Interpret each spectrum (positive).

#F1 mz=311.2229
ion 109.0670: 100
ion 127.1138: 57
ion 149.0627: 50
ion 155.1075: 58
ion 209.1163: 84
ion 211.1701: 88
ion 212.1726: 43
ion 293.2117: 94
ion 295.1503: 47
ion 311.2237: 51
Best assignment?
Neutral losses: H2O to 293.2117. Eluted at 3.8 min.

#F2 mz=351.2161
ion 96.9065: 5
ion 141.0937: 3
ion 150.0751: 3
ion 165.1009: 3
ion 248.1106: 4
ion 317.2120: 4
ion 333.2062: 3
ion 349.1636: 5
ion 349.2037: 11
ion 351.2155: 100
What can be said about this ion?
Best ion formula, uncertain: C20H31O5+. This scan alone may not settle the call. Eluted at 3.8 min.

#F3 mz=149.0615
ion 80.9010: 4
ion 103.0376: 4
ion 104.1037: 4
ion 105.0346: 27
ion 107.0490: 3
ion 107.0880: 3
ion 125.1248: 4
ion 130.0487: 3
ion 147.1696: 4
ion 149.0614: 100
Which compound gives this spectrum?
Fragments with one fitting formula: 107.0490 C7H7O+. Eluted at 4.4 min.

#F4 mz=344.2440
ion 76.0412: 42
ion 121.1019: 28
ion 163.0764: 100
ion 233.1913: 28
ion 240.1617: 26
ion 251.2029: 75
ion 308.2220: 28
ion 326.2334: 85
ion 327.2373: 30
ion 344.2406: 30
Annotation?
Composition C18H34NO5+; not identified further. Eluted at 4.1 min.

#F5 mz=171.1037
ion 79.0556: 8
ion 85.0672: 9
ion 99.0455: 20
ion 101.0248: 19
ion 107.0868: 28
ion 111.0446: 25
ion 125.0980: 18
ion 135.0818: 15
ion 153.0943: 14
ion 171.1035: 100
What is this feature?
Neutral losses: 2 H2O to 135.0818, CH2O2 to 125.0980, CH2O2 + H2O to 107.0868. Fragments with one fitting formula: 111.0446 C6H7O2+. Eluted at 4.0 min.

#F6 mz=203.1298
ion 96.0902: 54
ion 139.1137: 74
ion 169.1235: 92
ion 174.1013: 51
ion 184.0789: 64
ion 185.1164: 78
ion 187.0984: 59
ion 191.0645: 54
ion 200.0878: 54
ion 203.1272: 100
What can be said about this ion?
Neutral losses: CH2O2 + H2O to 139.1137. Fragments with one fitting formula: 174.1013 C10H12N3+. Eluted at 3.6 min.

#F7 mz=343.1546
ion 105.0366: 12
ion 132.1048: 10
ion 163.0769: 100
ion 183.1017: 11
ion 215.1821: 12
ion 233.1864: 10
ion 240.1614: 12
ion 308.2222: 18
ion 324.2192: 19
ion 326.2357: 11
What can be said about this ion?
Likely formula C20H22O5 ([M+H]+, ion C20H23O5+). Eluted at 3.8 min.

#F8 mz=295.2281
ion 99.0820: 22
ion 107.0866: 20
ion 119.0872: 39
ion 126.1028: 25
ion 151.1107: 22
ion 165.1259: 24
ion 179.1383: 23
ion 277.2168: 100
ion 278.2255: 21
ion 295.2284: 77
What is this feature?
Neutral losses: H2O to 277.2168. Eluted at 4.2 min.

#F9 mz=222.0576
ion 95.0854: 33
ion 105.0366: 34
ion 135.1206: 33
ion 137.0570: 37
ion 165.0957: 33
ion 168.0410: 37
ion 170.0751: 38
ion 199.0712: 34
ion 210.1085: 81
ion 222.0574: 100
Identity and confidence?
Fragments with one fitting formula: 95.0854 C7H11+. Eluted at 3.8 min.

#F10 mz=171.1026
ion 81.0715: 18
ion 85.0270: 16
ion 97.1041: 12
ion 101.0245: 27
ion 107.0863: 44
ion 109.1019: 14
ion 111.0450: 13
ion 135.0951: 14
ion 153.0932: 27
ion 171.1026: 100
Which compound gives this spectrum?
Neutral losses: CH2O2 + H2O to 107.0863. Eluted at 4.1 min.

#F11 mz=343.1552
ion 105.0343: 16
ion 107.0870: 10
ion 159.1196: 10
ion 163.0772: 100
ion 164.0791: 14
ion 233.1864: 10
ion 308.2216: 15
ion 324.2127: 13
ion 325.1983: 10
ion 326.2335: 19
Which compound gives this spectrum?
Best ion formula, uncertain: C20H23O5+. Some main peaks are unassigned, so the spectrum may be mixed. Eluted at 3.7 min.

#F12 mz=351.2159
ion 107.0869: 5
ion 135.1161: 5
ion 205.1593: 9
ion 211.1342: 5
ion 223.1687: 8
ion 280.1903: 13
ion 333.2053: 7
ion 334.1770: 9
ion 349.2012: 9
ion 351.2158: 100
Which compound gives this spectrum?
Best ion formula, uncertain: C20H31O5+. Eluted at 3.7 min.

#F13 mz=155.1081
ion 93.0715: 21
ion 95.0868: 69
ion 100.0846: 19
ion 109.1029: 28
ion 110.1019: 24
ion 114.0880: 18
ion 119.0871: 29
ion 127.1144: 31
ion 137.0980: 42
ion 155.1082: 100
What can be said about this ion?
Neutral losses: H2O to 137.0980, 2 H2O to 119.0871, CH2O2 to 109.1029, C2H4O2 to 95.0868. Eluted at 3.7 min.

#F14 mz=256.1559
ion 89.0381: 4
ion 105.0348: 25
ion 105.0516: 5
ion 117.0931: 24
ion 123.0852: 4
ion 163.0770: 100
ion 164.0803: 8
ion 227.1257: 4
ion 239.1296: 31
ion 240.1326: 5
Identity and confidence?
Composition C13H22NO4+; not identified further. This scan alone may not settle the call. Eluted at 4.1 min.

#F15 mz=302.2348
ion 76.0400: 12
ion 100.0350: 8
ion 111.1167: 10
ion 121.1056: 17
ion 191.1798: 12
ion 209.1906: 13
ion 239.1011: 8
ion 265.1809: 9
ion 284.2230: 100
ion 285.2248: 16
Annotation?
Best ion formula, uncertain: C16H32NO4+. This scan alone may not settle the call. Eluted at 4.4 min.

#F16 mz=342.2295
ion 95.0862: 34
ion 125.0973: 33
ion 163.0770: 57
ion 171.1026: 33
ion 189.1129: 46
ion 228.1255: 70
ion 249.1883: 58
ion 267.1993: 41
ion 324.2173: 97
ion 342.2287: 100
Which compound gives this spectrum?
Neutral losses: H2O to 324.2173. Eluted at 4.4 min.

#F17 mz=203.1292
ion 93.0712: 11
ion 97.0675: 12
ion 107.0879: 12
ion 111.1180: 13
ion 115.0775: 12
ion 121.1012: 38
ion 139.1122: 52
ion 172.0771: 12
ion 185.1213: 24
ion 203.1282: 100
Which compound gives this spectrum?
Best ion formula, uncertain: C10H19O4+. This scan alone may not settle the call. Eluted at 3.5 min.

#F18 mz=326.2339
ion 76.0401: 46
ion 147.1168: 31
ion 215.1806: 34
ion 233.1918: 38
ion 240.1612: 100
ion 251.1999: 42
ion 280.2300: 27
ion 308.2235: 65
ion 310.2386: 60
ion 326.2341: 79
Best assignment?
Neutral losses: C2H5NO2 to 251.1999. Fragments with one fitting formula: 147.1168 C11H15+. Eluted at 3.9 min.

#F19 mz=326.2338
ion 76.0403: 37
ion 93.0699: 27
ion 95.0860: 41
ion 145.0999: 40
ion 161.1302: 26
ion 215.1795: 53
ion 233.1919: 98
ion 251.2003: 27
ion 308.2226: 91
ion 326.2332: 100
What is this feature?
Best ion formula, uncertain: C18H32NO4+. Eluted at 3.6 min.

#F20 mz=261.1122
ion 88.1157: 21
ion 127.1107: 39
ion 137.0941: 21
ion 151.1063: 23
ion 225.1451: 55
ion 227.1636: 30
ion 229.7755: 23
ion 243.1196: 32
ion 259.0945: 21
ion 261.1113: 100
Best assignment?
Unknown. Eluted at 3.6 min.

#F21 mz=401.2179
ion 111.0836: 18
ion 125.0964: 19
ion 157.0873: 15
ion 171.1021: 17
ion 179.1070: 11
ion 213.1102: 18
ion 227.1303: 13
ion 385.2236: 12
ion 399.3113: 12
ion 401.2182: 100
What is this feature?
Best ion formula, uncertain: C20H33O8+. This scan alone may not settle the call. Eluted at 4.1 min.

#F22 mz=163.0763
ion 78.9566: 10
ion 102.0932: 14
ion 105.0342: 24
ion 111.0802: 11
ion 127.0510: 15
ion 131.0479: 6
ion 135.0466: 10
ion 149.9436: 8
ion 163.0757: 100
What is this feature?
Composition C10H11O2+; not identified further. This scan alone may not settle the call. Eluted at 3.4 min.

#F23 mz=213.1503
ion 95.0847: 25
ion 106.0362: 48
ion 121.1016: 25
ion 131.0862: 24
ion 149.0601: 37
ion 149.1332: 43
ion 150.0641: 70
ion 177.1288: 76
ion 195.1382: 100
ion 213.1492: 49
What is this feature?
Neutral losses: H2O to 195.1382, 2 H2O to 177.1288, CH2O2 + H2O to 149.1332. Fragments with one fitting formula: 121.1016 C9H13+. Eluted at 4.2 min.

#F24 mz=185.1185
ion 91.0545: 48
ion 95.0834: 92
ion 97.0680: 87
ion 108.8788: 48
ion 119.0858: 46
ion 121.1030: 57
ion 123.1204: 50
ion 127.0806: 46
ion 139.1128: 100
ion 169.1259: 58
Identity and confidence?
Best ion formula, uncertain: C10H17O3+. This scan alone may not settle the call. Some main peaks are unassigned, so the spectrum may be mixed. Eluted at 3.5 min.

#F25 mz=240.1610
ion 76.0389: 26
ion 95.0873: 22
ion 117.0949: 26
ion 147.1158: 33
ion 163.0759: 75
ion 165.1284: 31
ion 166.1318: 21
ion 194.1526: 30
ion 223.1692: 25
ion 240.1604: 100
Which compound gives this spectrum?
Neutral losses: C2H5NO2 to 165.1284. Eluted at 3.8 min.

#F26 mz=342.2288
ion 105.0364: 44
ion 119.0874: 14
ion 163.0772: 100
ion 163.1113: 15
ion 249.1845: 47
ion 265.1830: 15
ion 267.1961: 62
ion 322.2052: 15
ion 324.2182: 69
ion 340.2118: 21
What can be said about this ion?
Composition C18H32NO5+; not identified further. This scan alone may not settle the call. Eluted at 3.5 min.

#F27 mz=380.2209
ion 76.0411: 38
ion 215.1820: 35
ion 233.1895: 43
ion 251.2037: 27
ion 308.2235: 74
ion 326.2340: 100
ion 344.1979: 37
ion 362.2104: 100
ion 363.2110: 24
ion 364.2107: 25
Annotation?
Neutral losses: 2 H2O to 344.1979. Eluted at 4.0 min.

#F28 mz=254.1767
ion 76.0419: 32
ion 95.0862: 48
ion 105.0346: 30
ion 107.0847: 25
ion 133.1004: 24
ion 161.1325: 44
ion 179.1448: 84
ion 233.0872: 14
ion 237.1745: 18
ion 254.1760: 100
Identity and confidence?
Neutral losses: C2H5NO2 to 179.1448. Fragments with one fitting formula: 161.1325 C12H17+. Eluted at 3.8 min.

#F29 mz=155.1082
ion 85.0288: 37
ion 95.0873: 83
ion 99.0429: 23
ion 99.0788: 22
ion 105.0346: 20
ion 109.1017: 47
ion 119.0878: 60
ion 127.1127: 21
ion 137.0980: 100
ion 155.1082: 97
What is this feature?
Neutral losses: H2O to 137.0980, CO to 127.1127, CH2O2 to 109.1017, C2H4O2 to 95.0873. Fragments with one fitting formula: 109.1017 C8H13+, 85.0288 C4H5O2+. Eluted at 3.6 min.

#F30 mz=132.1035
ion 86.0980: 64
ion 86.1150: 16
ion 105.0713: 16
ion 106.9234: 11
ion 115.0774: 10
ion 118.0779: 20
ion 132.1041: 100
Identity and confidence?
Neutral losses: NH3 to 115.0774, CH2O2 to 86.0980. Eluted at 3.4 min.

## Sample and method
Species: Homo sapiens
Instrument: maXis
Preparation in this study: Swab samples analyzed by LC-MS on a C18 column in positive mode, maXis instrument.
This injection: material: skin swab, ear; method: C18 column, positive mode, maXis
Project: Surferbiome London
MassIVE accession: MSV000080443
